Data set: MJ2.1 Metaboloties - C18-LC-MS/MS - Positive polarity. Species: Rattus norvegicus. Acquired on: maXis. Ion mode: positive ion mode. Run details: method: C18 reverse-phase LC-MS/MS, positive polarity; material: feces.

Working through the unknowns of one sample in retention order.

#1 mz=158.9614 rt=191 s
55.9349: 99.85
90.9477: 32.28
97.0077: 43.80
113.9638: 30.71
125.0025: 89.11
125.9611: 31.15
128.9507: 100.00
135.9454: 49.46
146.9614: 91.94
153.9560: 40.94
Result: Likely inorganic or metal-containing ion. Confidence 0.80.

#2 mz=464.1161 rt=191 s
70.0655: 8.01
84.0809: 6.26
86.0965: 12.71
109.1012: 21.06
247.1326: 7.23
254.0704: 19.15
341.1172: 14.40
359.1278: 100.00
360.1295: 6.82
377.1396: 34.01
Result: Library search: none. Formula candidates: C25H22NO6S+, score 0.49. Small ions: 109.1012 C8H13+, 86.0965 C5H12N+, 84.0809 C5H10N+, 70.0655 C4H8N+.

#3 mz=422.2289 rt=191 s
164.0707: 96.73 C9H10NO2+
164.1074: 58.25 C10H14NO+
166.0862: 82.71 C9H12NO2+
168.1016: 72.85 C9H14NO2+
180.1018: 64.99 C10H14NO2+
182.0813: 100.00 C9H12NO3+
220.0971: 86.57 C12H14NO3+
280.1177: 82.08 C14H18NO5+ (loss of C7H14N2O)
293.1859: 45.41 C16H25N2O3+ (loss of C5H7NO3)
422.2282: 48.41 C21H32N3O6+ (precursor)
Result: Best ion formula, uncertain: C21H32N3O6+. Confidence 0.79.

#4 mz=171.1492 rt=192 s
55.0547: 100.00 C4H7+ (loss of C5H12N2O)
72.0447: 31.42 C3H6NO+ (loss of C6H13N)
79.0544: 19.56 C6H7+ (loss of C3H12N2O)
83.0857: 72.07 C6H11+ (loss of C3H8N2O)
89.0710: 46.95 C3H9N2O+ (loss of C6H10)
97.1012: 89.40 C7H13+ (loss of C2H6N2O)
107.0856: 23.49 C8H11+ (loss of CH8N2O)
125.0959: 24.46 C8H13O+ (loss of CH6N2)
148.9771: 68.70
171.1491: 60.99 C9H19N2O+ (precursor)
Result: Likely formula C9H18N2O ([M+H]+, ion C9H19N2O+). Confidence 0.88.
Ranked candidates for C9H18N2O [M+H]+: 3-Cyclohexyl-1,1-dimethylurea, CN(C)C(=O)NC1CCCCC1: 21%; none of these: 79%

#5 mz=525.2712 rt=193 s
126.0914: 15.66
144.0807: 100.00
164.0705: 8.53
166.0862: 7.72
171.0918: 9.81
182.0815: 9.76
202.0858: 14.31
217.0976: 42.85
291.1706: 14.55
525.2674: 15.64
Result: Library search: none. Formula: undetermined. Small ions: 171.0918 C11H11N2+, 144.0807 C10H10N+, 126.0914 C7H12NO+.

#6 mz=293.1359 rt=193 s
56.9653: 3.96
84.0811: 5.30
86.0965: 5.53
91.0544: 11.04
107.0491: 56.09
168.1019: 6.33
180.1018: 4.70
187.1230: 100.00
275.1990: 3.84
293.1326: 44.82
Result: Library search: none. Formula: undetermined. Small ions: 91.0544 C7H7+, 86.0965 C5H12N+, 84.0811 C5H10N+.

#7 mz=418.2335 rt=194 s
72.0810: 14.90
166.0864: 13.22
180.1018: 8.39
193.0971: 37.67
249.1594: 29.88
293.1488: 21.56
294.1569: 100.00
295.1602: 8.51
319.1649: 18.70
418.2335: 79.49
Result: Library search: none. Formula candidates: C22H32N3O5+, score 0.81. The first would be C22H31N3O5 as [M+H]+. If C22H32N3O5+: fragments: 319.1649 C17H23N2O4+, 293.1488 C15H21N2O4+, 249.1594 C14H21N2O2+, 193.0971 C10H13N2O2+, 180.1018 C10H14NO2+, 166.0864 C9H12NO2+, 72.0810 C4H10N+.

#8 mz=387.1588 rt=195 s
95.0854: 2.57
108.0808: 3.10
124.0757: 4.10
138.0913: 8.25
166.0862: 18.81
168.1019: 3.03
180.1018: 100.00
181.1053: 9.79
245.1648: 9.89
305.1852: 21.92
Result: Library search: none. Formula candidates: C17H27N2O6S+, score 0.29.

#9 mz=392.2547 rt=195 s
57.0703: 12.82 C4H9+
70.0656: 4.10 C4H8N+
71.0857: 15.58 C5H11+
86.0965: 52.29 C5H12N+
149.0233: 100.00 C8H5O3+
150.0263: 17.02
167.0339: 10.17 C8H7O4+
173.1325: 3.15
199.1804: 18.44 C11H23N2O+ (loss of C10H11NO3)
227.1752: 3.92
Result: [M+H]+ of C21H33N3O4; a weak lead is Leu-Leu-Phe, CC(C)CC(N)C(=O)NC(CC(C)C)C(=O)NC(Cc1ccccc1)C(=O)O or something close to it. Likely class: Polypeptides. Confidence 0.52.
Ranked candidates for C21H33N3O4 [M+H]+: Leu-Leu-Phe, CC(C)CC(N)C(=O)NC(CC(C)C)C(=O)NC(Cc1ccccc1)C(=O)O: 23%; Leu-Ile-Phe, CCC(C)C(NC(=O)C(N)CC(C)C)C(=O)NC(Cc1ccccc1)C(=O)O: 10%; Ile-Leu-Phe, CCC(C)C(N)C(=O)NC(CC(C)C)C(=O)NC(Cc1ccccc1)C(=O)O: 6%; Ile-Ile-Phe, CCC(C)C(N)C(=O)NC(C(=O)NC(Cc1ccccc1)C(=O)O)C(C)CC: 6%; none of these: 55%

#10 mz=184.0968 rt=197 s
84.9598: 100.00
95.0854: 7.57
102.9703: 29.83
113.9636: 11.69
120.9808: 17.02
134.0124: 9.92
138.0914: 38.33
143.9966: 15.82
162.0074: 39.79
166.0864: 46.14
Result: Best ion formula, uncertain: C9H14NO3+. Some main peaks are unassigned, so the spectrum may be mixed.

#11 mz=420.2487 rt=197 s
69.0338: 9.39 C4H5O+
87.0440: 9.44 C4H7O2+
89.0598: 30.44
133.0857: 20.87
168.1022: 19.95 C9H14NO2+
180.1016: 8.42 C10H14NO2+
233.1537: 9.63 C15H21O2+ (loss of C7H13N3O3)
277.1547: 16.76 C15H21N2O3+ (loss of C7H13NO2)
295.1638: 18.82 C15H23N2O4+ (loss of C7H11NO)
420.2487: 100.00 C22H34N3O5+ (precursor)
Result: Best ion formula, uncertain: C22H34N3O5+. This scan alone may not settle the call. Confidence 0.72.

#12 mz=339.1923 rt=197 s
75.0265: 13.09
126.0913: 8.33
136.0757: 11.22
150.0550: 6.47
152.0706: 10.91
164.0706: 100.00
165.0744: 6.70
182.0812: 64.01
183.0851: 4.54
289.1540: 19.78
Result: Best ion formula, uncertain: C20H28NaO3+. Another ion of the same compound would help confirm this. Some main peaks are unassigned, so the spectrum may be mixed.

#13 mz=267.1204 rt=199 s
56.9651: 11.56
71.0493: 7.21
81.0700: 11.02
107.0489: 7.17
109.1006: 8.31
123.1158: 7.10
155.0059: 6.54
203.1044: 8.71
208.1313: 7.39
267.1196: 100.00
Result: Best ion formula, uncertain: C12H20NaO5+. Another ion of the same compound would help confirm this.

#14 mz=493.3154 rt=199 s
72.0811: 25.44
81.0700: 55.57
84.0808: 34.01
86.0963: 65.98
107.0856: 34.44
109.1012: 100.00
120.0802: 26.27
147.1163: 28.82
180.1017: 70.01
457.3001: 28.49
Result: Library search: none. Formula: undetermined. Small ions: 147.1163 C11H15+, 120.0802 C8H10N+, 109.1012 C8H13+, 107.0856 C8H11+, 86.0963 C5H12N+, 84.0808 C5H10N+, 81.0700 C6H9+, 72.0811 C4H10N+. Often a marker: 120.0802 (phenylalanine immonium), 86.0963 (leucine or isoleucine immonium), 84.0808 (lysine or pipecolate immonium); isomers are possible.

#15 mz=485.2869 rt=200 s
69.0702: 46.02 C5H9+
115.0752: 65.04 C6H11O2+
195.1382: 37.74 C12H19O2+
213.1476: 46.75 C12H21O3+
253.1956: 30.57 C19H25+
271.2054: 29.00 C19H27O+
281.2251: 32.62
299.2362: 31.76
413.3055: 34.25
485.2904: 100.00 C27H42NaO6+ (precursor)
Result: Best ion formula, uncertain: C27H42NaO6+. Confidence 0.69.

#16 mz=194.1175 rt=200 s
58.0656: 13.27 C3H8N+ (loss of C8H8O2)
105.0699: 3.67 C8H9+ (loss of C3H7NO2)
107.0492: 1.70
134.0970: 2.26 C9H12N+ (loss of C2H4O2)
135.0440: 48.10 C8H7O2+ (loss of C3H9N)
147.1176: 5.73
149.0233: 6.76
150.0437: 3.98
192.0779: 4.01
194.1175: 100.00 C11H16NO2+ (precursor)
Result: [M]+ of C11H16NO2; best candidate, uncertain: (4-carboxyphenyl)methyl-trimethylazanium, C[N+](C)(C)Cc1ccc(C(=O)O)cc1. Confidence 0.52.
Ranked candidates for C11H16NO2 [M]+: (4-carboxyphenyl)methyl-trimethylazanium, C[N+](C)(C)Cc1ccc(C(=O)O)cc1: 52%; (3-carboxyphenyl)methyl-trimethylazanium, C[N+](C)(C)Cc1cccc(C(=O)O)c1: 6%; none of these: 42%

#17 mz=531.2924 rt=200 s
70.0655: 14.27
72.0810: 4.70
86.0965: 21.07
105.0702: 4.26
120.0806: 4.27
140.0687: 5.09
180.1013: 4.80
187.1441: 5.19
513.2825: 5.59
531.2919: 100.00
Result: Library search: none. Formula: undetermined. Neutral losses: H2O to 513.2825. Small ions: 120.0806 C8H10N+, 105.0702 C8H9+, 86.0965 C5H12N+, 72.0810 C4H10N+, 70.0655 C4H8N+. Often a marker: 120.0806 (phenylalanine immonium), 86.0965 (leucine or isoleucine immonium), 70.0655 (proline immonium); isomers are possible.

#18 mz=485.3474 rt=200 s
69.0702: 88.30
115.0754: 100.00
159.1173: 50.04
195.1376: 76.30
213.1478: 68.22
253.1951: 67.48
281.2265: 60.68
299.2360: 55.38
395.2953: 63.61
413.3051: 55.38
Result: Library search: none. Formula: undetermined. Small ions: 159.1173 C12H15+, 115.0754 C6H11O2+, 69.0702 C5H9+.

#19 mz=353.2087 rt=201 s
95.0854: 19.52 C7H11+
105.0697: 15.93 C8H9+
138.0914: 30.74 C8H12NO+
140.1071: 17.18 C8H14NO+
160.0426: 18.41
170.1175: 100.00 C9H16NO2+ (loss of C9H13NO3)
174.0586: 18.38
184.0979: 15.86 C9H14NO3+ (loss of C9H15NO2)
197.1331: 17.21 C15H17+ (loss of C3H12N2O5)
353.2047: 34.89 C18H29N2O5+ (precursor)
Result: Best ion formula, uncertain: C18H29N2O5+. This scan alone may not settle the call. Confidence 0.71.

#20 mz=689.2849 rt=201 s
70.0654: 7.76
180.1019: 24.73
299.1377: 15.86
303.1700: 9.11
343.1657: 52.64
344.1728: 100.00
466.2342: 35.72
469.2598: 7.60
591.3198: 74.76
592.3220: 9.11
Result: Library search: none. Formula: undetermined. Small ions: 70.0654 C4H8N+.

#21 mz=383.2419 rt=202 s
95.0855: 35.10 C7H11+
121.1012: 100.00 C9H13+
133.1008: 32.64 C10H13+
135.1168: 52.43 C10H15+
149.1324: 33.80 C11H17+
180.1016: 78.50
229.1949: 34.72 C17H25+ (loss of C4H10O6)
289.2159: 34.83 C19H29O2+ (loss of C2H6O4)
299.1993: 35.46 C20H27O2+ (loss of CH8O4)
365.2342: 28.69 C21H33O5+ (loss of H2O)
Result: Best ion formula, uncertain: C21H35O6+. Another ion of the same compound would help confirm this. Confidence 0.89.

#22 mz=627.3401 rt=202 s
70.0653: 8.34 C4H8N+
120.0810: 4.42 C8H10N+
180.1018: 9.92 C10H14NO2+
359.1602: 11.72 C19H23N2O5+
361.1780: 4.40
377.1704: 100.00 C19H25N2O6+
378.1726: 4.28
466.2339: 11.00 C26H32N3O5+ (loss of C7H15NO3)
484.2447: 6.32 C26H34N3O6+ (loss of C7H13NO2)
502.2536: 37.82 C26H36N3O7+ (loss of C7H11NO)
Result: Best ion formula, uncertain: C33H47N4O8+. Confidence 0.63.

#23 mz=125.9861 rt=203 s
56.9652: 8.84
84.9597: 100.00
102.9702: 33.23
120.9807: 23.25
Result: Probably not a sample metabolite as such: calcium adduct ion, CaC3H4NO2+. Confidence 0.65.

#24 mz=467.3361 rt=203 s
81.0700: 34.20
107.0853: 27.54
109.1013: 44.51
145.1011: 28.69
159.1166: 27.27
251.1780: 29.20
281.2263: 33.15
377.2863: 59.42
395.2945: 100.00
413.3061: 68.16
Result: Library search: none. Formula: undetermined. Neutral losses: 3 H2O to 413.3061. Small ions: 159.1166 C12H15+, 145.1011 C11H13+, 109.1013 C8H13+, 107.0853 C8H11+, 81.0700 C6H9+.

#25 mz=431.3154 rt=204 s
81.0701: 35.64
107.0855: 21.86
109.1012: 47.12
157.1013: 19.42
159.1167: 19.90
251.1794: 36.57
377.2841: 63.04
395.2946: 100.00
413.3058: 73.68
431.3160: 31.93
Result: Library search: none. Formula: undetermined. Neutral losses: H2O to 413.3058, 2 H2O to 395.2946, 3 H2O to 377.2841. Small ions: 159.1167 C12H15+, 157.1013 C12H13+, 109.1012 C8H13+, 107.0855 C8H11+, 81.0701 C6H9+.

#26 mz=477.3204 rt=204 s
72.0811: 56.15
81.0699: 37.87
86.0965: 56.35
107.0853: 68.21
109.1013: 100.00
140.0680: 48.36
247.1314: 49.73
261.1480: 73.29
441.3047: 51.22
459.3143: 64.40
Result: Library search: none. Formula: undetermined. Small ions: 109.1013 C8H13+, 107.0853 C8H11+, 86.0965 C5H12N+, 81.0699 C6H9+, 72.0811 C4H10N+. Often a marker: 86.0965 (leucine or isoleucine immonium); isomers are possible.

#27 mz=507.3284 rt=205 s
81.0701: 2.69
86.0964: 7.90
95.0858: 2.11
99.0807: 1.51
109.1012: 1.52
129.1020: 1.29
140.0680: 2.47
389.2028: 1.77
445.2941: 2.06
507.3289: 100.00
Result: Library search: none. Formula: undetermined. Small ions: 109.1012 C8H13+, 99.0807 C6H11O+, 95.0858 C7H11+, 86.0964 C5H12N+, 81.0701 C6H9+. Often a marker: 86.0964 (leucine or isoleucine immonium); isomers are possible.

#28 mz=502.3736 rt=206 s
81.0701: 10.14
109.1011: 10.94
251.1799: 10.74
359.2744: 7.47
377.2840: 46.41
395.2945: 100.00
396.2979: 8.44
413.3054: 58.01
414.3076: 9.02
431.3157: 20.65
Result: Likely formula C27H48O7 ([M+NH4]+, ion C27H52NO7+). Some main peaks are unassigned, so the spectrum may be mixed.

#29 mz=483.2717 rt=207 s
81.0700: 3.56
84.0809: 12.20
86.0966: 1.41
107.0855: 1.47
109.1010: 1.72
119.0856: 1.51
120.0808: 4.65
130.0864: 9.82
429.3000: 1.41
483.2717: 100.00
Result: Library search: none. Formula: undetermined. Small ions: 130.0864 C6H12NO2+, 120.0808 C8H10N+, 119.0856 C9H11+, 109.1010 C8H13+, 107.0855 C8H11+, 86.0966 C5H12N+, 84.0809 C5H10N+, 81.0700 C6H9+. Often a marker: 120.0808 (phenylalanine immonium), 84.0809 (lysine or pipecolate immonium); isomers are possible.

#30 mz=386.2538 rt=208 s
95.0857: 23.75 C7H11+
107.0490: 25.05 C7H7O+
147.0806: 100.00 C10H11O+
180.1023: 25.32 C10H14NO2+
229.1591: 45.83
269.1892: 32.35 C19H25O+ (loss of CH11NO5)
275.1636: 87.35 C17H23O3+ (loss of C3H13NO3)
315.1948: 62.70 C20H27O3+ (loss of H9NO3)
338.1025: 30.25
351.2322: 14.89
Result: Best ion formula, uncertain: C20H36NO6+. Another ion of the same compound would help confirm this. Confidence 0.69.
